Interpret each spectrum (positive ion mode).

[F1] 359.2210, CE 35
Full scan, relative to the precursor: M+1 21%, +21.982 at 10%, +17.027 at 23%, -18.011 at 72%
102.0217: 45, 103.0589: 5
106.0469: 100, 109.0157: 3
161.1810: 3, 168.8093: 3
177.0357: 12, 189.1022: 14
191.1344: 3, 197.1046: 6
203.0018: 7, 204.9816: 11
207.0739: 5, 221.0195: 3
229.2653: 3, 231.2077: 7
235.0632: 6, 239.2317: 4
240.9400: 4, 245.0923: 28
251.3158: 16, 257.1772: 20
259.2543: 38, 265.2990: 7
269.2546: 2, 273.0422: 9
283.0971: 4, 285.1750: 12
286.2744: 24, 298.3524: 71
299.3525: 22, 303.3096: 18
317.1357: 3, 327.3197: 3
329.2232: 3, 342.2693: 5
Tentative composition C22H31O4+. A better scan would help confirm this. Much of the strong signal is not assigned to this ion. RT 4705 s.

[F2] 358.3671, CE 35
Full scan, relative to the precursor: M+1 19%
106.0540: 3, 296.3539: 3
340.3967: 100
Tentative composition C22H48NO2+. A better scan would help confirm this. Much of the strong signal is not assigned to this ion. RT 4708 s.

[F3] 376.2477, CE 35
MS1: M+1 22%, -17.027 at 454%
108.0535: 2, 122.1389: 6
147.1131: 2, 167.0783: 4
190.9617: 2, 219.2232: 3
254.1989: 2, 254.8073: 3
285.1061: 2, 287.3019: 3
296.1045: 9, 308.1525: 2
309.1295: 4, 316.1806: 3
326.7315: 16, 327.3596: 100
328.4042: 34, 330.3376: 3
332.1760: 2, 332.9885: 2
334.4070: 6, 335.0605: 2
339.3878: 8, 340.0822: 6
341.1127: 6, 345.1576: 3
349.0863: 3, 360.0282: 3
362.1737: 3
Tentative composition C22H34NO4+. Much of the strong signal is not assigned to this ion. RT 4738 s.

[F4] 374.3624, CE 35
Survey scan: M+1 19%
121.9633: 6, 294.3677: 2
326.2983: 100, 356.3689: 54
Tentative composition C22H48NO3+. A better scan would help confirm this. Much of the strong signal is not assigned to this ion. RT 4745 s.

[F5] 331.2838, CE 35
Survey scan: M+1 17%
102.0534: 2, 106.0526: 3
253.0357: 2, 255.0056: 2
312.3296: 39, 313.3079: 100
Tentative composition C19H39O4+. A better scan would help confirm this. Much of the strong signal is not assigned to this ion. RT 4758 s.

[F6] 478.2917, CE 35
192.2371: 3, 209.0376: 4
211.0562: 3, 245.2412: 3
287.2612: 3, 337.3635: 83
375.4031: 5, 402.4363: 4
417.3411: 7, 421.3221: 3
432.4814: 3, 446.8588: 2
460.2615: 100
Tentative composition C23H45NO7P+. A better scan would help confirm this. RT 4771 s.

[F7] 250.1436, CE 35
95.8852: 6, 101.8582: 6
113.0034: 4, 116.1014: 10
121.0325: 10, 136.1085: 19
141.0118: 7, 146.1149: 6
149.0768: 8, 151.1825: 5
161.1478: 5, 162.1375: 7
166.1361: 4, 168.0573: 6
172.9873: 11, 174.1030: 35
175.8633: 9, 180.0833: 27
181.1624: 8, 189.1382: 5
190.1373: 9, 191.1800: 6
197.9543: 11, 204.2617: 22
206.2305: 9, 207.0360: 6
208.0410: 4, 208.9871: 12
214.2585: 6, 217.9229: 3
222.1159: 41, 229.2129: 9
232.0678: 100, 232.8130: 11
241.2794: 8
Tentative composition C14H20NO3+. Much of the strong signal is not assigned to this ion. The spectrum may be mixed. RT 4788 s.

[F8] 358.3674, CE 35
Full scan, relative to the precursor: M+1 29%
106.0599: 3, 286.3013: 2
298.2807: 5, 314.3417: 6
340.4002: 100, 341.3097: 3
Tentative composition C22H48NO2+. A better scan would help confirm this. Much of the strong signal is not assigned to this ion. RT 4790 s.

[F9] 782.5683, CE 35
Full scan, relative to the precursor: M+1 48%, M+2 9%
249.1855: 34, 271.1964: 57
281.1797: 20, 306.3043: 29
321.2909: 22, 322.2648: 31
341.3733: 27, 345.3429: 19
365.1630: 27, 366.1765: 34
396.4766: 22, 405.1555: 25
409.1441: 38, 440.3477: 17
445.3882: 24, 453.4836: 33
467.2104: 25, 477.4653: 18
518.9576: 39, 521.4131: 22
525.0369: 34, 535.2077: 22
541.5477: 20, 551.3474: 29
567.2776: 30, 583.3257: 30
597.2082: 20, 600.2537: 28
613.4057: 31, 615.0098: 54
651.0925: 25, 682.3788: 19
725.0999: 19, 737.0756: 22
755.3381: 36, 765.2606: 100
Tentative composition C44H81NO8P+. Much of the strong signal is not assigned to this ion. RT 4806 s.

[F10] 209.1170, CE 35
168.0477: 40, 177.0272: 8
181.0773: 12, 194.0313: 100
Tentative composition C12H17O3+. Much of the strong signal is not assigned to this ion. RT 4813 s.

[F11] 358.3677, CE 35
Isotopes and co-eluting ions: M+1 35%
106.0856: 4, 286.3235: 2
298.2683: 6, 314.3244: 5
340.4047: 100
Tentative composition C22H48NO2+. Much of the strong signal is not assigned to this ion. RT 4820 s.

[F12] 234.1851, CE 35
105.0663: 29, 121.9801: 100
Tentative composition C15H24NO+. A better scan would help confirm this. Much of the strong signal is not assigned to this ion. RT 4822 s.

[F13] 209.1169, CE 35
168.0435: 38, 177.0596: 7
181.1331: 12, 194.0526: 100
Tentative composition C12H17O3+. Much of the strong signal is not assigned to this ion. RT 4877 s.

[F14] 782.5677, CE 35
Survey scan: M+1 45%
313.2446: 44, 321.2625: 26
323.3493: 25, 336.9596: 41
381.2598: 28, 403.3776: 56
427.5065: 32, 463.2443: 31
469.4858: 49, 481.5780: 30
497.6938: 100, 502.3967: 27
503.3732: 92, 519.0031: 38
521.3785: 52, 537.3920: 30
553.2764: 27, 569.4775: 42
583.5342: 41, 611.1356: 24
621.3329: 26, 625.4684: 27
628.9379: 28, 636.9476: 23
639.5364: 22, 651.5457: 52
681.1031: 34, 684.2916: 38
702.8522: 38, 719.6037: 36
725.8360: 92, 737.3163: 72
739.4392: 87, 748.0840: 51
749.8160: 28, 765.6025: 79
Tentative composition C44H81NO8P+. A better scan would help confirm this. Much of the strong signal is not assigned to this ion. RT 4898 s.

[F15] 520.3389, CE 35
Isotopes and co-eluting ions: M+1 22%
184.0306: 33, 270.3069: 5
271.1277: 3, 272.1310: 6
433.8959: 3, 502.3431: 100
Tentative composition C26H51NO7P+. A better scan would help confirm this. Much of the strong signal is not assigned to this ion. RT 4901 s.

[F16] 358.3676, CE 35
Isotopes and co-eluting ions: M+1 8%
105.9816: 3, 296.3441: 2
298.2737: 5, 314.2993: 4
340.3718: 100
Tentative composition C22H48NO2+. Much of the strong signal is not assigned to this ion. RT 4906 s.

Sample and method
Listed for the study as a whole: Petroselinum crispum, blank sample
Instrument: LTQ-FT (Thermo Fisher Scientific)
Sample: tissue: shoot; organism: Petroselinum crispum; cultivar: Paramount
Project: LC-MS analysis of parsley
Repository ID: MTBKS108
